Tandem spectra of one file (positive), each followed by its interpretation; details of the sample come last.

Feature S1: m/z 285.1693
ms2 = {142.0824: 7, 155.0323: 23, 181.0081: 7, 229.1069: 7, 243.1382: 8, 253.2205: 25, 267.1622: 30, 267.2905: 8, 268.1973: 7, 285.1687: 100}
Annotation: Ion formula probably C15H25O5+. Elutes at 1.5 min.

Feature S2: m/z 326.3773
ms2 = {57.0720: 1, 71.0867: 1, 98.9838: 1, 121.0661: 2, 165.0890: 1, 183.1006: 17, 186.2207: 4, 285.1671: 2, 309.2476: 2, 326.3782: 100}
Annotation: Ion formula probably C22H48N+. Elutes at 1.6 min.

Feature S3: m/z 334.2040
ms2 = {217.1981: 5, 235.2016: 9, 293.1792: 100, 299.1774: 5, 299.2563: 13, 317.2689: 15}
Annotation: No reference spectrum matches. Tentative formulas, best first: C16H32NO4S+ (43% of fragment height). Elutes at 1.7 min.

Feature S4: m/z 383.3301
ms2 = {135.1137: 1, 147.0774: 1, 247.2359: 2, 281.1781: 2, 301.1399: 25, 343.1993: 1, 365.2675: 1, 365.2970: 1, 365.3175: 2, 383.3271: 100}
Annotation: Ion formula probably C27H43O+. This spectrum alone may not be enough to confirm it. Elutes at 1.8 min.

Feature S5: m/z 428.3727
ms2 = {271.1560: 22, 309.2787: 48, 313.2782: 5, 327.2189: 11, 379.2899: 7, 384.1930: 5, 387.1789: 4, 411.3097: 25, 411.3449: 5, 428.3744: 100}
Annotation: Composition C25H50NO4+; not identified further. Elutes at 1.8 min.

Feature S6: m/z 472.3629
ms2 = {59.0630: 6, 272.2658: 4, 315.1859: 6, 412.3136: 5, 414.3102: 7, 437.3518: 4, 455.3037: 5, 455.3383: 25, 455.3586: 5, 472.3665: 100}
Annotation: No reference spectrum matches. No formula scored well. Elutes at 1.8 min.

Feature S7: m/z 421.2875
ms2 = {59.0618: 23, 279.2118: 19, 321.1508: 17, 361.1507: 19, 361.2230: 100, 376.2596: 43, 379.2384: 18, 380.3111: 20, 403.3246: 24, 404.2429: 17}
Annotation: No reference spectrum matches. No formula scored well. Mass differences fit C3H6 to 379.2384. Elutes at 2.3 min.

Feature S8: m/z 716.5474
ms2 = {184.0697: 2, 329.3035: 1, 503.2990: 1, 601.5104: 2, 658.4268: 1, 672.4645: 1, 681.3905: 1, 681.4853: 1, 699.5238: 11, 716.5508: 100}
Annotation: Ion formula probably C36H78NO12+. This scan alone may not settle the call. Elutes at 2.4 min.
Ranked candidates for C36H74O12 [M+NH4]+: CCCCCCCCCCCCCCOCCOCCOCCOCCOCCOCCOCCOCCOCCOCCOCCO, p=0.26 | none of these, p=0.74
Peak formulas, by exact mass: 329.3035 C20H41O3+ | 699.5238 C36H75O12+ loss of NH3 | 716.5508 precursor

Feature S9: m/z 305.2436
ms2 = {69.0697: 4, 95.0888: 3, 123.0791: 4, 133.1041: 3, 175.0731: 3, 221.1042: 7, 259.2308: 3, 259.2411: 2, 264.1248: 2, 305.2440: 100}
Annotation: Composition C18H34NaO2+; not identified further. Another ion of the same compound would help confirm this. Elutes at 2.5 min.

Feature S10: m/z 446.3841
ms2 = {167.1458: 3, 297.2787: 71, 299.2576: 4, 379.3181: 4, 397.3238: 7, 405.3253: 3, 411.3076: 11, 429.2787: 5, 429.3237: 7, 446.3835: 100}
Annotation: Ion formula probably C25H52NO5+. Elutes at 2.7 min.
Peak formulas, by exact mass: 297.2787 C19H37O2+ | 299.2576 C18H35O3+ | 379.3181 C24H43O3+ loss of CH9NO2 | 446.3835 precursor

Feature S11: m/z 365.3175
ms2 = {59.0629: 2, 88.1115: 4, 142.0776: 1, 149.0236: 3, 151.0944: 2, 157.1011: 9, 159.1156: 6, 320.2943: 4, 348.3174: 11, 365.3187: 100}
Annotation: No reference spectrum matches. No formula scored well. Mass differences fit CH3NO to 320.2943. Small ions: 157.1011 C12H13+, 88.1115 C5H14N+. Elutes at 2.7 min.

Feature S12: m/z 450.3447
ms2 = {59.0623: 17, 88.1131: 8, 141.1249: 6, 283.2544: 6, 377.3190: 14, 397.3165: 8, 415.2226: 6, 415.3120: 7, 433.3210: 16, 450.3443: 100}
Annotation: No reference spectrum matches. No formula scored well. Elutes at 2.8 min.

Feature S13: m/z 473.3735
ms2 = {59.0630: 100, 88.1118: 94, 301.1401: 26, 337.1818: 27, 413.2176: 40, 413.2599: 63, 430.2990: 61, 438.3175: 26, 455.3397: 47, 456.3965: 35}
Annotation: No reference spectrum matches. No formula scored well. Small ions: 88.1118 C5H14N+. Elutes at 2.8 min.

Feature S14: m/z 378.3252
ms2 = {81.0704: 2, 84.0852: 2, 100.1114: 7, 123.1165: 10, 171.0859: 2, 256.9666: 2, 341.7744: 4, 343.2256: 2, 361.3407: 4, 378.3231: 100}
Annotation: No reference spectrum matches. No formula scored well. Small ions: 123.1165 C9H15+, 100.1114 C6H14N+, 81.0704 C6H9+. Elutes at 2.8 min.

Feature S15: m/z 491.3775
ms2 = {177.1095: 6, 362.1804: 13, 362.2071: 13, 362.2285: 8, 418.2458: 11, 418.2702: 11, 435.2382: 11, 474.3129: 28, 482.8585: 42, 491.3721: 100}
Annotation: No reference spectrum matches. No formula scored well. Elutes at 2.9 min.

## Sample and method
Organism: Mus musculus
Study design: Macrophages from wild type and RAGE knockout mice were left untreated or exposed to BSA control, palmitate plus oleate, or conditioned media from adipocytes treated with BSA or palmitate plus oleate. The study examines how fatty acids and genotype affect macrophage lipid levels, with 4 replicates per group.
Material: macrophages
Treatment: adipocyte conditioned medium, BSA
Genotype: RAGE knockout
Method: QTOF positive mode
Dataset: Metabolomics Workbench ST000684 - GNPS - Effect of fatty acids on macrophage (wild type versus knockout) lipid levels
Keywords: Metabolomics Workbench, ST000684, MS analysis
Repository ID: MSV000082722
